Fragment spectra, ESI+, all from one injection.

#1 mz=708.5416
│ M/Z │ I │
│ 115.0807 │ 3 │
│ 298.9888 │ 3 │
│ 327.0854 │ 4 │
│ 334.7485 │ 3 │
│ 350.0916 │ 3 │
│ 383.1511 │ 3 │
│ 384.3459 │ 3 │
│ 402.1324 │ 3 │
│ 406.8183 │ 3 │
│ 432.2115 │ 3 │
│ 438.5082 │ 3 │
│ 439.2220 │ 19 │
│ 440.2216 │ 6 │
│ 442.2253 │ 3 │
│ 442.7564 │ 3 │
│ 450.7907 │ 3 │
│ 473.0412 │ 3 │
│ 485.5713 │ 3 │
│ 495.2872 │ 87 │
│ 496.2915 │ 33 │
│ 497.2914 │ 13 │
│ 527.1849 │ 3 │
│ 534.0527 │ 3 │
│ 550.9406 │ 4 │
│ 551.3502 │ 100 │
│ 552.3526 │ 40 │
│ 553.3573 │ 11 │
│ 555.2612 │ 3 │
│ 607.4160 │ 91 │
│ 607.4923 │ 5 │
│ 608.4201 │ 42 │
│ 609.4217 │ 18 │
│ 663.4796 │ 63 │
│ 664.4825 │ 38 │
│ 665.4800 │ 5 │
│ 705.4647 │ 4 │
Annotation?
Mass differences fit C2H7N to 663.4796. Candidate ion formulas, none certain: C41H74NO8+ 0.50. If right, neutral C41H73NO8, [M+H]+. Elutes at 11.0 min.

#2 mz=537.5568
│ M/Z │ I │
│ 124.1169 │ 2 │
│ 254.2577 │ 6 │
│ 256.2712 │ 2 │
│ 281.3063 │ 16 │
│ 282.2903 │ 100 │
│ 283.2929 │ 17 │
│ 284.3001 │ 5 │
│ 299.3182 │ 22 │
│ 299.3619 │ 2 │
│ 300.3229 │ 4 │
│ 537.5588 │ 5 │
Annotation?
Candidate ion formulas, none certain: C36H73O2+ 0.21. Elutes at 11.1 min.

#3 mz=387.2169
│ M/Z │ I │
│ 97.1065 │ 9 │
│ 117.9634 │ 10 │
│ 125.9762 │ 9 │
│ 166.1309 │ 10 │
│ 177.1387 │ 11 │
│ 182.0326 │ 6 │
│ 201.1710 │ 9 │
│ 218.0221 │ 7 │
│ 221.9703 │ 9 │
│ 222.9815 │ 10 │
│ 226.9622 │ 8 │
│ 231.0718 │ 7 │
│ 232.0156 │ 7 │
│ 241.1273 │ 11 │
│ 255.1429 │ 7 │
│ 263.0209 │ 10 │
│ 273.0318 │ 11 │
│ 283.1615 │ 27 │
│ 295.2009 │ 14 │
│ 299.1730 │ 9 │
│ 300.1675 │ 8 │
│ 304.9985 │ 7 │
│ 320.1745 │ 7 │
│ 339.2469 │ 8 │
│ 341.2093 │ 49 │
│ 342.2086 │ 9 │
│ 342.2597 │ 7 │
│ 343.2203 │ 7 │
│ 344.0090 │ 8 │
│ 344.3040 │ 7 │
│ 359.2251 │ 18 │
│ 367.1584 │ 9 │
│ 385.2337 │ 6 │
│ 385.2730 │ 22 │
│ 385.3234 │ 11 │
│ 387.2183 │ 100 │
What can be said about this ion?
Mass differences fit CH2O2 to 341.2093. Tentative composition C23H31O5+. Elutes at 12.4 min.

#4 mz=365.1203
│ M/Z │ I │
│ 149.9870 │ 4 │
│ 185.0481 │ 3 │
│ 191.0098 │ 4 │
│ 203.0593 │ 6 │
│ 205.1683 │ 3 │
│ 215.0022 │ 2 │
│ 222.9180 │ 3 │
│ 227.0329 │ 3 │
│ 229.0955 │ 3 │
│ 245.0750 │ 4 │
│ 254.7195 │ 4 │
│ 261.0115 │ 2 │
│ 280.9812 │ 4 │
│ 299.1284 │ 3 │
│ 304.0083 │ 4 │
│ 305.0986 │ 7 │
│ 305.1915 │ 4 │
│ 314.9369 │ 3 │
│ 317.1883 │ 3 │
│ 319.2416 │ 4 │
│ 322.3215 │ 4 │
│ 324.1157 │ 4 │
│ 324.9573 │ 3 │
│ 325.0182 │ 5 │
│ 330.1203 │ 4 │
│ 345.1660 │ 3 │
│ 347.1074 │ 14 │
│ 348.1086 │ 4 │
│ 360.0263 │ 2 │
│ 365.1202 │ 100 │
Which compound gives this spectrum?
Mass differences fit H2O to 347.1074, C2H4O2 to 305.0986. Candidate ion formulas, none certain: C13H21N2O10+ 0.45. Elutes at 12.5 min.

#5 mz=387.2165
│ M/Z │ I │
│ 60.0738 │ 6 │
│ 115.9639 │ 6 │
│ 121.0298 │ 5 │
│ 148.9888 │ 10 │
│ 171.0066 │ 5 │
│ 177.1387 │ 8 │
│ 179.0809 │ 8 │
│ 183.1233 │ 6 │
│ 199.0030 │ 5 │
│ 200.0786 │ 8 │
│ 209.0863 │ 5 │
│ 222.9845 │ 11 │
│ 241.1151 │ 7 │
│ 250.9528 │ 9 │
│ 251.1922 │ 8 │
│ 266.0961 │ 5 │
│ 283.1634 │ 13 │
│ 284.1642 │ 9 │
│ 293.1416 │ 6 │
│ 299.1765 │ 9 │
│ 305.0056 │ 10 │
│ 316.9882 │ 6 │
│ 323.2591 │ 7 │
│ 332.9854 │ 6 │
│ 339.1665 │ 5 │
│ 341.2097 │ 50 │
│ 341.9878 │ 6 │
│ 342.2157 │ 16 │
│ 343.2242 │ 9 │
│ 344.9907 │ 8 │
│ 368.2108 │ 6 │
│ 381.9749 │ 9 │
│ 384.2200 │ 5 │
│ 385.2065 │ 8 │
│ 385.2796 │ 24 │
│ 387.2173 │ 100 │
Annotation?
Mass differences fit CO2 to 343.2242, CH2O2 to 341.2097. Elutes at 12.9 min.

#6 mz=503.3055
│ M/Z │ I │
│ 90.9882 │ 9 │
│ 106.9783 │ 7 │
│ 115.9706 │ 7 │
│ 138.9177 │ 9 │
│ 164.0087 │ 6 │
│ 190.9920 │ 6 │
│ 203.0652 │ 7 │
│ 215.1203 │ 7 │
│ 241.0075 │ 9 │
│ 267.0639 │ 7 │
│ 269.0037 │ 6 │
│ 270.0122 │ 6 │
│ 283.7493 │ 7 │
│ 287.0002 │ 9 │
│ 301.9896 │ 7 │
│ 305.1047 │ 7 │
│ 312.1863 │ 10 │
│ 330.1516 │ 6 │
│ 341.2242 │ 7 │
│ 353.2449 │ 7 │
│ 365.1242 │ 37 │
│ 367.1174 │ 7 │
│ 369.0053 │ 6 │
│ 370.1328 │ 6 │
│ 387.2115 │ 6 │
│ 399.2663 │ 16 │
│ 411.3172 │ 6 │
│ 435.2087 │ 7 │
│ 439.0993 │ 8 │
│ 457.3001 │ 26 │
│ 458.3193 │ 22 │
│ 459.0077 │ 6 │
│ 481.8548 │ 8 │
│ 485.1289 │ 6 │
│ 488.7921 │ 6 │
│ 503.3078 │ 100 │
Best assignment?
Mass differences fit CH2O2 to 457.3001. Elutes at 13.1 min.

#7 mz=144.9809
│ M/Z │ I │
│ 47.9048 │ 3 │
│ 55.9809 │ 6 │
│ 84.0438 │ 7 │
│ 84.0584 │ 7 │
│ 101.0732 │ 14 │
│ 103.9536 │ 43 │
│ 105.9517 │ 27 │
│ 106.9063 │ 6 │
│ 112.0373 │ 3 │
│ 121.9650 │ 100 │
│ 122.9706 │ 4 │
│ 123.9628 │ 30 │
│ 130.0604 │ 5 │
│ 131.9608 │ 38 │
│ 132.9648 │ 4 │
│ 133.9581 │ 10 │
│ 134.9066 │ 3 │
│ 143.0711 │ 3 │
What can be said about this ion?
Likely inorganic or metal-containing ion. Elutes at 14.0 min.

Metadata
Species: Homo sapiens
MS platform: maXis
Study design: Human breast milk was extracted with different solvents (methanol and ethanol at 50% and 80%) to compare extraction efficiency. Samples were analysed by C18 reversed-phase UHPLC-MS/MS in positive mode.
Sample metadata: extract: 50% methanol; method: C18 RP-UHPLC, positive mode, maXis Impact; material: breast milk
Study: Breast Milk metabolomics - Solvent Screen - take 2
Keywords: human samples, breast milk
Repository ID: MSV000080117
